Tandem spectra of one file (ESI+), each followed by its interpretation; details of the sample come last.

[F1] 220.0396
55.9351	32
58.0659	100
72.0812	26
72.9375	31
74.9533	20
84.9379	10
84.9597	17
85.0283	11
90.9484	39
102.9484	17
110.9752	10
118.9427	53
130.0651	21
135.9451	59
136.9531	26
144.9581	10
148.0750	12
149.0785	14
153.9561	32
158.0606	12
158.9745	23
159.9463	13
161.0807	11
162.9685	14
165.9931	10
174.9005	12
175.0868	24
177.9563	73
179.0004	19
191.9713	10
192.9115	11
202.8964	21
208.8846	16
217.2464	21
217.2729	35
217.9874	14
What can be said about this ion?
Likely inorganic or metal-containing ion. The spectrum may be mixed. Retention 3.0 min. Collision energy 40.

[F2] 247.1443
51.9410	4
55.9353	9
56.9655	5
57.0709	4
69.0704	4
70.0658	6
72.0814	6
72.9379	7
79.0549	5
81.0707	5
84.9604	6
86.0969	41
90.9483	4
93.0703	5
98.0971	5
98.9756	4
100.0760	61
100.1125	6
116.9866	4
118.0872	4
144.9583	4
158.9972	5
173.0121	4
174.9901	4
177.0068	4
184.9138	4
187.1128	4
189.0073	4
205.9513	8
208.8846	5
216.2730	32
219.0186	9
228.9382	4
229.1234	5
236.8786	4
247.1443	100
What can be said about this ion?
Low-mass fragments fit 118.0872 C5H12NO2+, 100.1125 C6H14N+, 100.0760 C5H10NO+, 98.0971 C6H12N+, 93.0703 C7H9+, 86.0969 C5H12N+, 81.0707 C6H9+, 79.0549 C6H7+, 72.0814 C4H10N+, 70.0658 C4H8N+, 69.0704 C5H9+. Possible markers: 86.0969 (leucine or isoleucine immonium). The spectrum may be mixed. Retention 3.0 min. Collision energy 40.

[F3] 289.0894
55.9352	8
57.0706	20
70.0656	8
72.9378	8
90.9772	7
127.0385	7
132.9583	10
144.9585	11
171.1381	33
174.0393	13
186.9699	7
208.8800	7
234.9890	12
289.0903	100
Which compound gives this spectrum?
Low-mass fragments fit 70.0656 C4H8N+, 57.0706 C4H9+. Possible markers: 70.0656 (proline immonium). Retention 3.0 min. Collision energy 40.

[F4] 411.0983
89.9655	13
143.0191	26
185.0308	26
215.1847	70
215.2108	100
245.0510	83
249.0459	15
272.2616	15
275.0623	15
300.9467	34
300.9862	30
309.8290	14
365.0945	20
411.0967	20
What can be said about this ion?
Neutral losses: CH2O2 to 365.0945, C6H10O5 to 249.0459. Retention 3.0 min. Collision energy 40.

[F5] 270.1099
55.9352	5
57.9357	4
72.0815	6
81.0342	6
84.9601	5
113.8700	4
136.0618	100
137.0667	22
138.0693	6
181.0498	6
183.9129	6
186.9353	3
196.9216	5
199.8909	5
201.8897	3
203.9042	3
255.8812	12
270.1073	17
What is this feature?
Low-mass fragments fit 81.0342 C5H5O+, 72.0815 C4H10N+. The spectrum may be mixed. Retention 3.0 min. Collision energy 40.

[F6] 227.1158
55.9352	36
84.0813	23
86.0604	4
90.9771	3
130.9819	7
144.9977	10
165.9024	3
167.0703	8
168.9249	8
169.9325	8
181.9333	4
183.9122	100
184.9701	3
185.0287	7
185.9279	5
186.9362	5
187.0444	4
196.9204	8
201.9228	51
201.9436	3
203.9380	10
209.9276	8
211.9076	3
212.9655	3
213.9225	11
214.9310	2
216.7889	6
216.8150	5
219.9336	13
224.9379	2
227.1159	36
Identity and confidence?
Composition C12H16N2NaO+; not identified further. Another ion of the same compound would help confirm this. Some main peaks are unassigned, so the spectrum may be mixed. The spectrum may be mixed. Retention 3.0 min. Collision energy 40.

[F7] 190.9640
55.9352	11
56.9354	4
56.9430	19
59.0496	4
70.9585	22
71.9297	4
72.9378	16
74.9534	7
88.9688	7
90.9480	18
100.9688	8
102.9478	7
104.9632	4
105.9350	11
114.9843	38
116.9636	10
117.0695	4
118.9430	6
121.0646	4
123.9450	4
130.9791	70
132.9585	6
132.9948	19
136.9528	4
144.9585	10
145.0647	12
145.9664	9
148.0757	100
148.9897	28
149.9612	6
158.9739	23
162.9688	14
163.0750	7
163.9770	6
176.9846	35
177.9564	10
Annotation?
Likely inorganic or metal-containing ion. The spectrum may be mixed. Retention 3.0 min. Collision energy 40.

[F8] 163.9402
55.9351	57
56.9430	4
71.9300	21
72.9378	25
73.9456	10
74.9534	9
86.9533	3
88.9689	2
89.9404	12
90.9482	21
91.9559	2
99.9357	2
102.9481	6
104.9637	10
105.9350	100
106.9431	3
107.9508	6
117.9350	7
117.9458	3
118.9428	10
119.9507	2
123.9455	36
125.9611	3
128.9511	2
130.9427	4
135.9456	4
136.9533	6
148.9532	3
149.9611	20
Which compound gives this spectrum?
Likely inorganic or metal-containing ion. The spectrum may be mixed. Retention 3.0 min. Collision energy 40.

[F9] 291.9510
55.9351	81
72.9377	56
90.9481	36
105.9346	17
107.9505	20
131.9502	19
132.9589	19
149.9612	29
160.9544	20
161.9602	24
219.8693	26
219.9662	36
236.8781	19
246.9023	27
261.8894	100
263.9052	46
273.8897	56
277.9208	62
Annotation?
Likely inorganic or metal-containing ion. Retention 3.0 min. Collision energy 40.

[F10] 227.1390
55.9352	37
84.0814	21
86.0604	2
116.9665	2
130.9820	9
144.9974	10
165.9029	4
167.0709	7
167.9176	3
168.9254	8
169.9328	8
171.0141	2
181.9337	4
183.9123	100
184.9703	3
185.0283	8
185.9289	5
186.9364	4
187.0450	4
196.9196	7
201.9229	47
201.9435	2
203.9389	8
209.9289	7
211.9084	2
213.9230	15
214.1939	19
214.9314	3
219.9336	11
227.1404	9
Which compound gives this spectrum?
Best ion formula, uncertain: C11H19N2O3+. The call may need more than this one scan. Some main peaks are unassigned, so the spectrum may be mixed. The spectrum may be mixed. Retention 3.0 min. Collision energy 40.

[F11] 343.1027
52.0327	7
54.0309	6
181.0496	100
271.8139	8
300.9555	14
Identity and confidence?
Neutral losses: C6H10O5 to 181.0496. Retention 3.0 min. Collision energy 40.

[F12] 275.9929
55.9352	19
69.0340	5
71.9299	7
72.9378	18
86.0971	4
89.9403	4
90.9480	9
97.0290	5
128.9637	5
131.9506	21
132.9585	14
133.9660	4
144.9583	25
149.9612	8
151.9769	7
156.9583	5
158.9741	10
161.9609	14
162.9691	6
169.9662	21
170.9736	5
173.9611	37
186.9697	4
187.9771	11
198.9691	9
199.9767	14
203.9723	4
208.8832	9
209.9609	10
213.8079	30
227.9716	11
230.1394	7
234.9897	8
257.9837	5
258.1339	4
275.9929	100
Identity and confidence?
Likely inorganic or metal-containing ion. Retention 3.0 min. Collision energy 40.

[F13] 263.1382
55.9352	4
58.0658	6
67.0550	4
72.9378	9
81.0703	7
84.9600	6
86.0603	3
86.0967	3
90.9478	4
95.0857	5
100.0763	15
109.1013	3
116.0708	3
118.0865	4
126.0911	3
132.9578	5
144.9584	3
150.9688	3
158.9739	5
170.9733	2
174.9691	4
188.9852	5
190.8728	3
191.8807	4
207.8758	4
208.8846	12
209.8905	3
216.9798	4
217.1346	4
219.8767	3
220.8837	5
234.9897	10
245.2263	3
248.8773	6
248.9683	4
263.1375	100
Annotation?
Best ion formula, uncertain: C12H20N2NaO3+. Another ion of the same compound would help confirm this. The spectrum may be mixed. Retention 3.0 min. Collision energy 40.

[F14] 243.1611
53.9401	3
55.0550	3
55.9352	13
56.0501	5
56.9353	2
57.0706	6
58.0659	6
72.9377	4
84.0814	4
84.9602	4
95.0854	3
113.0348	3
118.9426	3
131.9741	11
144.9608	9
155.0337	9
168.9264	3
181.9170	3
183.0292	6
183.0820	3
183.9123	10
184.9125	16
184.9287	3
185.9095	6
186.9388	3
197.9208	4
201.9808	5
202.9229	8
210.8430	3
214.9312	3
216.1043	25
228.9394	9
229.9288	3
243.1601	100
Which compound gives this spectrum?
Best ion formula, uncertain: C12H21N2O3+. What was isolated is the M+2 isotope of that ion. The spectrum may be mixed. Retention 3.0 min. Collision energy 40.

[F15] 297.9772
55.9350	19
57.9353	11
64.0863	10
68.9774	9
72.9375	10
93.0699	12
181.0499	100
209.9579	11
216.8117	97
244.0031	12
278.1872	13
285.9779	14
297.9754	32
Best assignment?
Likely inorganic or metal-containing ion. This scan alone may not settle the call. The spectrum may be mixed. Retention 3.0 min. Collision energy 40.

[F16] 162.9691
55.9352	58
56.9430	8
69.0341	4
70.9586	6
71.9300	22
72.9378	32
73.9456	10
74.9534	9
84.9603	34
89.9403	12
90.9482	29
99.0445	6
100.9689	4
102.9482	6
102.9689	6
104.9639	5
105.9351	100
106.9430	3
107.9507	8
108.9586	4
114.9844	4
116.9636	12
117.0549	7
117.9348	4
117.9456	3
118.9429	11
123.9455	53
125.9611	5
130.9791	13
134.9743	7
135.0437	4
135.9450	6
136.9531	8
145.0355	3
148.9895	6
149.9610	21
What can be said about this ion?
Likely inorganic or metal-containing ion. The spectrum may be mixed. Retention 3.0 min. Collision energy 40.

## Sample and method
Species: Triticum aestivum
Mass spectrometer: Thermo Q Exactive HF-X Orbitrap
Strain: Zhengmai 7698
Material: grain
Method: positive polarity, C18
Extract: 80% methanol
This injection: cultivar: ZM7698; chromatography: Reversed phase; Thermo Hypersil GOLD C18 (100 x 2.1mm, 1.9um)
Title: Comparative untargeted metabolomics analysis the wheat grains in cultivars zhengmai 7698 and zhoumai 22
